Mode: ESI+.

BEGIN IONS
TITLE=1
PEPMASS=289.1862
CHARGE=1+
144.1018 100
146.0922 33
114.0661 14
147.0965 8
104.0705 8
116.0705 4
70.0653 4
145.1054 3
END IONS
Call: Small ions: 146.0922 C5H12N3O2+, 144.1018 C7H14NO2+, 114.0661 C4H8N3O+, 104.0705 C4H10NO2+. Ranked ion formulas (unconfirmed): C12H25N4O4+ 0.35. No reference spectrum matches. Retention 20 s.

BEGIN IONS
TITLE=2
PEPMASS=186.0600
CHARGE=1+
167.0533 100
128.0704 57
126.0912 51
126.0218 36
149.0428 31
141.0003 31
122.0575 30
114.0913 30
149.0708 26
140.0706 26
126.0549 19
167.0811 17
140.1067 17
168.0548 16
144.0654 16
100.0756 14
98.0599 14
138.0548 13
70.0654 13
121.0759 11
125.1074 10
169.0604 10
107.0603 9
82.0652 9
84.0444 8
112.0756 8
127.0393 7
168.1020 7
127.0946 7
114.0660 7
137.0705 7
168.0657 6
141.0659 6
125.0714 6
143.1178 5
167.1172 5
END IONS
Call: Small ions: 140.0706 C7H10NO2+, 138.0548 C7H8NO2+, 128.0704 C6H10NO2+, 126.0912 C7H12NO+, 126.0549 C6H8NO2+, 114.0913 C6H12NO+, 114.0660 C4H8N3O+, 112.0756 C6H10NO+, 100.0756 C5H10NO+, 98.0599 C5H8NO+, 84.0444 C4H6NO+, 82.0652 C5H8N+, 70.0654 C4H8N+. Formula: undetermined. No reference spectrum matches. Retention 23 s.

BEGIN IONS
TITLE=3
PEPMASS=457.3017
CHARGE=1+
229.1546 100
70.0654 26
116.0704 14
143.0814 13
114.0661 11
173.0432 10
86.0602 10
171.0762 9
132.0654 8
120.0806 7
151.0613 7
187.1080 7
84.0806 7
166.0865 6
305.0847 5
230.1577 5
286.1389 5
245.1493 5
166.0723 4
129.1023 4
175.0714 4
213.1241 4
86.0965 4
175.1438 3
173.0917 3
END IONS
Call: Possibly a dimer of the ion at 229.1546. Small ions: 171.0762 C7H11N2O3+, 166.0865 C9H12NO2+, 151.0613 C6H7N4O+, 143.0814 C6H11N2O2+, 132.0654 C5H10NO3+, 120.0806 C8H10N+, 116.0704 C5H10NO2+, 114.0661 C4H8N3O+, 86.0602 C4H8NO+, 84.0806 C5H10N+, 70.0654 C4H8N+. Possible markers: 70.0654 (proline immonium). Ranked ion formulas (unconfirmed): C22H41N4O6+ 0.36. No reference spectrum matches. Retention 27 s.

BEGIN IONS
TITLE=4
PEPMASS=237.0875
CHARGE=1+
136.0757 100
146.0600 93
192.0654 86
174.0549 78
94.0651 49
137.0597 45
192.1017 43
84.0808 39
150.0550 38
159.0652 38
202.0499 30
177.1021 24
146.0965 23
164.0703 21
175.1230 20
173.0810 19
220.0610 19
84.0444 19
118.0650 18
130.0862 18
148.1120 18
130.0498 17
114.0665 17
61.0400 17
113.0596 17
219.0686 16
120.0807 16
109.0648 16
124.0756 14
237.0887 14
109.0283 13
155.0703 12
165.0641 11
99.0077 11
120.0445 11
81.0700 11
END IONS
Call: [M+H]+ of C11H12N2O4; best candidate, uncertain: Formylkynurenine, NC(CC(=O)c1ccccc1NC=O)C(=O)O. This scan alone may not settle the call. Retention 32 s.
Peaks: 81.0700 = C6H9+; 84.0444 = C4H6NO+; 84.0808 = C5H10N+; 94.0651 = C6H8N+; 99.0077 = C4H3O3+; 109.0283 = C6H5O2+; 109.0648 = C7H9O+; 113.0596 = C6H9O2+; 118.0650 = C8H8N+; 120.0445 = C7H6NO+; 120.0807 = C8H10N+; 124.0756 = C7H10NO+; 130.0498 = C5H8NO3+; 136.0757 = C8H10NO+; 137.0597 = C8H9O2+; 146.0600 = C9H8NO+; 146.0965 = C10H12N+; 150.0550 = C8H8NO2+; 155.0703 = C8H11O3+; 159.0652 = C7H11O4+; 164.0703 = C9H10NO2+; 174.0549 = C10H8NO2+; 192.0654 = C10H10NO3+; 202.0499 = C11H8NO3+; 220.0610 = C11H10NO4+; 237.0887 = C11H13N2O4+ precursor
Structure candidates for C11H12N2O4 [M+H]+, most likely first: Formylkynurenine, NC(CC(=O)c1ccccc1NC=O)C(=O)O 0.68; 4-(2-aminophenyl)-2-formamido-4-oxobutanoic acid, Nc1ccccc1C(=O)CC(NC=O)C(=O)O 0.05; not listed 0.27

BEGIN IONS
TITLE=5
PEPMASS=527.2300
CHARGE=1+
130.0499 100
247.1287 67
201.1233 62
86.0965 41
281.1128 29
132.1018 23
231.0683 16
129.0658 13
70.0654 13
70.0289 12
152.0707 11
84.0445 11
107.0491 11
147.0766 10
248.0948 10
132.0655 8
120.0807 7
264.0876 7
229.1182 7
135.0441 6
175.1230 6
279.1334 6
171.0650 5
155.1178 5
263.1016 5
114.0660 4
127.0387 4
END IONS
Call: Small ions: 155.1178 C8H15N2O+, 152.0707 C8H10NO2+, 147.0766 C5H11N2O3+, 132.1018 C6H14NO2+, 132.0655 C5H10NO3+, 130.0499 C5H8NO3+, 129.0658 C5H9N2O2+, 120.0807 C8H10N+, 107.0491 C7H7O+, 86.0965 C5H12N+, 84.0445 C4H6NO+, 70.0654 C4H8N+, 70.0289 C3H4NO+. Possible markers: 86.0965 (leucine or isoleucine immonium). Formula: undetermined. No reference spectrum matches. Retention 39 s.

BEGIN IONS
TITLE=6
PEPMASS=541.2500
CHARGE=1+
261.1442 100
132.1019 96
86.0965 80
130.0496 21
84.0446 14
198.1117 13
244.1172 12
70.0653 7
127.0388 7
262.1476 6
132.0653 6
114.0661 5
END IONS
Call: Small ions: 132.1019 C6H14NO2+, 132.0653 C5H10NO3+, 130.0496 C5H8NO3+, 127.0388 C6H7O3+, 86.0965 C5H12N+, 84.0446 C4H6NO+, 70.0653 C4H8N+. Possible markers: 86.0965 (leucine or isoleucine immonium). Ranked ion formulas (unconfirmed): C24H37N4O10+ 0.24. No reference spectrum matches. Retention 44 s.

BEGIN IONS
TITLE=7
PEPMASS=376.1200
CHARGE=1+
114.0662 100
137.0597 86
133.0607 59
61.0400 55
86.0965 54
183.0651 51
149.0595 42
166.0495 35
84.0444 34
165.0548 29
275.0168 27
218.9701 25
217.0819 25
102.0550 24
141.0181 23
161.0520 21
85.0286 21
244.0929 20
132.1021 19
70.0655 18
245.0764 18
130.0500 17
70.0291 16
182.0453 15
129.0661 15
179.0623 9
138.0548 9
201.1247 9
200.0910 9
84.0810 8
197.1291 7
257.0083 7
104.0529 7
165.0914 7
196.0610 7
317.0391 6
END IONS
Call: Small ions: 165.0914 C10H13O2+, 138.0548 C7H8NO2+, 132.1021 C6H14NO2+, 130.0500 C5H8NO3+, 129.0661 C5H9N2O2+, 114.0662 C4H8N3O+, 102.0550 C4H8NO2+, 86.0965 C5H12N+, 85.0286 C4H5O2+, 84.0810 C5H10N+, 84.0444 C4H6NO+, 70.0655 C4H8N+, 70.0291 C3H4NO+. Possible markers: 86.0965 (leucine or isoleucine immonium), 84.0444 (glutamate or glutamine fragment), 70.0655 (proline immonium). Formula: undetermined. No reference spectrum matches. Retention 44 s.

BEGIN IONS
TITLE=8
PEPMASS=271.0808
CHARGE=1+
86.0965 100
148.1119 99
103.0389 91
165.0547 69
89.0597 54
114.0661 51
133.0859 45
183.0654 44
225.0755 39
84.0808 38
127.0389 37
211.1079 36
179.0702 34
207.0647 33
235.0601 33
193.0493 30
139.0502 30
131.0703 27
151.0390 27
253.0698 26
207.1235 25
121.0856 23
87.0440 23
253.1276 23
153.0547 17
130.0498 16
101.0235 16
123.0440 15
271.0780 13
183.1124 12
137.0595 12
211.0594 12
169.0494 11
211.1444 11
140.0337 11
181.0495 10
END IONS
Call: Losses from the precursor: H2O to 253.0698, 2 H2O to 235.0601, CH2O2 to 225.0755, CH2O2 + H2O to 207.0647. Small ions: 153.0547 C8H9O3+, 140.0337 C6H6NO3+, 139.0502 C6H7N2O2+, 133.0859 C6H13O3+, 131.0703 C6H11O3+, 130.0498 C5H8NO3+, 127.0389 C6H7O3+, 123.0440 C7H7O2+, 114.0661 C4H8N3O+, 103.0389 C4H7O3+, 101.0235 C4H5O3+, 89.0597 C4H9O2+, 87.0440 C4H7O2+, 84.0808 C5H10N+. Possible markers: 133.0859 (polyethylene glycol unit), 89.0597 (polyethylene glycol unit), 84.0808 (lysine or pipecolate immonium). Formula: undetermined. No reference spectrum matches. Retention 46 s.

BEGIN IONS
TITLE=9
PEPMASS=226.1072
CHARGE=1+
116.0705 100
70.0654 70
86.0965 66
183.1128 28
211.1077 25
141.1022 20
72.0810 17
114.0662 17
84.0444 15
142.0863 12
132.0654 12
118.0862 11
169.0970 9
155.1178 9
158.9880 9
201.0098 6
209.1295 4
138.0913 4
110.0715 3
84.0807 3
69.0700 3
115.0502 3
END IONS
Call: Likely formula C11H15NO4 ([M+H]+, ion C11H16NO4+). Likely class: Carboxylic acids and derivatives. Retention 47 s.
Peaks: 70.0654 = C4H8N+; 72.0810 = C4H10N+; 84.0444 = C4H6NO+; 86.0965 = C5H12N+; 116.0705 = C5H10NO2+; 118.0862 = C5H12NO2+; 132.0654 = C5H10NO3+; 142.0863 = C7H12NO2+

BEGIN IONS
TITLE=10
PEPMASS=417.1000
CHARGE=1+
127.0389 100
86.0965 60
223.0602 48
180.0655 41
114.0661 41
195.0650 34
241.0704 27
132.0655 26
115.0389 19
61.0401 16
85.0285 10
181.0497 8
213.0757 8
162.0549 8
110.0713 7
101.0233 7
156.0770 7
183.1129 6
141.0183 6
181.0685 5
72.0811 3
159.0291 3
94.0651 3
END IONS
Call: Small ions: 156.0770 C6H10N3O2+, 141.0183 C6H5O4+, 132.0655 C5H10NO3+, 127.0389 C6H7O3+, 115.0389 C5H7O3+, 114.0661 C4H8N3O+, 110.0713 C5H8N3+, 101.0233 C4H5O3+, 86.0965 C5H12N+, 85.0285 C4H5O2+. Possible markers: 86.0965 (leucine or isoleucine immonium). Ranked ion formulas (unconfirmed): C13H17N6O10+ 0.13. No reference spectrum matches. Retention 47 s.

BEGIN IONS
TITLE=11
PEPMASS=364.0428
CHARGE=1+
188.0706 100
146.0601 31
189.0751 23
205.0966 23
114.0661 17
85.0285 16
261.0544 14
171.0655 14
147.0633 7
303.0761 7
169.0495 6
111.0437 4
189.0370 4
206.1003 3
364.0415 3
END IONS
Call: Small ions: 169.0495 C8H9O4+, 114.0661 C4H8N3O+, 85.0285 C4H5O2+. Formula: undetermined. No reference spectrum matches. Retention 48 s.

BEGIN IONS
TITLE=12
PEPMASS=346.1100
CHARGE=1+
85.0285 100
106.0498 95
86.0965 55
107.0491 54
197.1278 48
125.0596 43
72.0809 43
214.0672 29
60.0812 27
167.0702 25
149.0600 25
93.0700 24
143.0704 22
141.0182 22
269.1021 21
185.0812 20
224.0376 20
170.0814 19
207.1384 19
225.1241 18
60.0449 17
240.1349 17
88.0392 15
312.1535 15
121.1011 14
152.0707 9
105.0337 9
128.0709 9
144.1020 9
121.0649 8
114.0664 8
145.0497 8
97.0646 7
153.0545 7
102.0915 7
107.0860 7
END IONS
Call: Losses from the precursor: C5H8O4 to 214.0672. Small ions: 170.0814 C8H12NO3+, 153.0545 C8H9O3+, 152.0707 C8H10NO2+, 145.0497 C6H9O4+, 144.1020 C7H14NO2+, 143.0704 C7H11O3+, 141.0182 C6H5O4+, 128.0709 C6H10NO2+, 125.0596 C7H9O2+, 121.1011 C9H13+, 121.0649 C8H9O+, 114.0664 C4H8N3O+, 107.0860 C8H11+, 107.0491 C7H7O+, 106.0498 C3H8NO3+, 102.0915 C5H12NO+, 97.0646 C6H9O+, 93.0700 C7H9+, 88.0392 C3H6NO2+, 86.0965 C5H12N+, 85.0285 C4H5O2+, 72.0809 C4H10N+, 60.0812 C3H10N+, 60.0449 C2H6NO+. Possible markers: 86.0965 (leucine or isoleucine immonium), 85.0285 (the acylcarnitine marker). Ranked ion formulas (unconfirmed): C18H20NO4S+ 0.39. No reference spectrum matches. Retention 63 s.

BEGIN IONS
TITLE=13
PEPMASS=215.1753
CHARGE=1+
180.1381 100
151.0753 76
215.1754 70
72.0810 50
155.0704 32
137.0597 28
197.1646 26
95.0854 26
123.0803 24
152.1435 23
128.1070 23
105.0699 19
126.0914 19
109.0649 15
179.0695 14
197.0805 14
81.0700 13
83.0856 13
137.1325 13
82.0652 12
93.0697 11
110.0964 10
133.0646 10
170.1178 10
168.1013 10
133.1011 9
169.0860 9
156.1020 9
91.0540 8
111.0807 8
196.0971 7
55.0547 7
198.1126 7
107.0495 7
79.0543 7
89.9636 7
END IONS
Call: Likely formula C11H22N2O2 ([M+H]+, ion C11H23N2O2+). Retention 64 s.
Peaks: 55.0547 = C4H7+; 72.0810 = C4H10N+; 79.0543 = C6H7+; 81.0700 = C6H9+; 82.0652 = C5H8N+; 83.0856 = C6H11+; 91.0540 = C7H7+; 93.0697 = C7H9+; 95.0854 = C7H11+; 105.0699 = C8H9+; 107.0495 = C7H7O+; 109.0649 = C7H9O+; 110.0964 = C7H12N+; 111.0807 = C7H11O+; 123.0803 = C8H11O+; 126.0914 = C7H12NO+; 128.1070 = C7H14NO+; 133.1011 = C10H13+; 137.1325 = C10H17+; 152.1435 = C10H18N+; 156.1020 = C8H14NO2+; 170.1178 = C9H16NO2+; 180.1381 = C11H18NO+; 197.1646 = C11H21N2O+; 215.1754 = C11H23N2O2+ precursor

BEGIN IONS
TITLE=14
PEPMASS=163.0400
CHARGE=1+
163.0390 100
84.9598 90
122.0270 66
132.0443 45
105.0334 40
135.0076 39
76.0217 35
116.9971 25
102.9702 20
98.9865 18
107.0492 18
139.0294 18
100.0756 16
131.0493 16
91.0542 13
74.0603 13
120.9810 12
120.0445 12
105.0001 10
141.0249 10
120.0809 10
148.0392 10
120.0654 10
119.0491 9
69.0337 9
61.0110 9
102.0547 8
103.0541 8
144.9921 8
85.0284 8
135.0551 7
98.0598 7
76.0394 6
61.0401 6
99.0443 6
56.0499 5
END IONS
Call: Losses from the precursor: C2H6O to 116.9971. Small ions: 107.0492 C7H7O+, 103.0541 C8H7+, 102.0547 C4H8NO2+, 100.0756 C5H10NO+, 99.0443 C5H7O2+, 98.0598 C5H8NO+, 91.0542 C7H7+, 85.0284 C4H5O2+, 74.0603 C3H8NO+, 69.0337 C4H5O+, 56.0499 C3H6N+. Formula: undetermined. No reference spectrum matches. Retention 67 s.

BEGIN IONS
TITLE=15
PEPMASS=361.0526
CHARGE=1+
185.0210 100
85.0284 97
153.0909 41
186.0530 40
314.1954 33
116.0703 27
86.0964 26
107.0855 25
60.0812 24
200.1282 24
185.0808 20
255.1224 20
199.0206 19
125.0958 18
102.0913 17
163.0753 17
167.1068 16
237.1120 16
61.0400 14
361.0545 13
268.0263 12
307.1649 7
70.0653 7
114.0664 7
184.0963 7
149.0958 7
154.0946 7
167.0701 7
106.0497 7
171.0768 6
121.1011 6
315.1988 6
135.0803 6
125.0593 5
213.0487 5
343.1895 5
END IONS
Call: Losses from the precursor: C6H8O6 to 185.0210. Small ions: 171.0768 C7H11N2O3+, 149.0958 C10H13O+, 135.0803 C9H11O+, 125.0958 C8H13O+, 125.0593 C7H9O2+, 121.1011 C9H13+, 116.0703 C5H10NO2+, 114.0664 C4H8N3O+, 107.0855 C8H11+, 106.0497 C3H8NO3+, 102.0913 C5H12NO+, 86.0964 C5H12N+, 85.0284 C4H5O2+, 70.0653 C4H8N+, 60.0812 C3H10N+. Possible markers: 86.0964 (leucine or isoleucine immonium), 85.0284 (the acylcarnitine marker). Formula: undetermined. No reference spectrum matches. Retention 70 s.

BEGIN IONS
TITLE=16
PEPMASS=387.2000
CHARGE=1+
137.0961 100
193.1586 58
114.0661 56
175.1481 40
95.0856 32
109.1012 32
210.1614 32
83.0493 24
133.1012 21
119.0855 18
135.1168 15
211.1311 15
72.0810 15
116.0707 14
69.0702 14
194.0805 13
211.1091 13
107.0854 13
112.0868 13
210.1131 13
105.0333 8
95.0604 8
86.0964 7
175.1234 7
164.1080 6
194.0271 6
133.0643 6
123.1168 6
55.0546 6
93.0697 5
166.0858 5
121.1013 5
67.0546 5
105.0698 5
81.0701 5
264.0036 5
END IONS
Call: Small ions: 137.0961 C9H13O+, 135.1168 C10H15+, 133.1012 C10H13+, 123.1168 C9H15+, 121.1013 C9H13+, 119.0855 C9H11+, 116.0707 C5H10NO2+, 114.0661 C4H8N3O+, 112.0868 C5H10N3+, 109.1012 C8H13+, 107.0854 C8H11+, 105.0698 C8H9+, 95.0856 C7H11+, 95.0604 C5H7N2+, 93.0697 C7H9+, 86.0964 C5H12N+, 83.0493 C5H7O+, 72.0810 C4H10N+, 69.0702 C5H9+, 67.0546 C5H7+, 55.0546 C4H7+. Formula: undetermined. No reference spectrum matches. Retention 75 s.

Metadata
Sample origin: Homo sapiens
MS platform: Q Exactive
Preparation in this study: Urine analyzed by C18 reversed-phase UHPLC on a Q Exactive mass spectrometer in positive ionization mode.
Clinical group: healthy
Material: urine
Method: C18 RP-UHPLC positive mode, Q Exactive
Project: SEED Grants - - Urine
Accession: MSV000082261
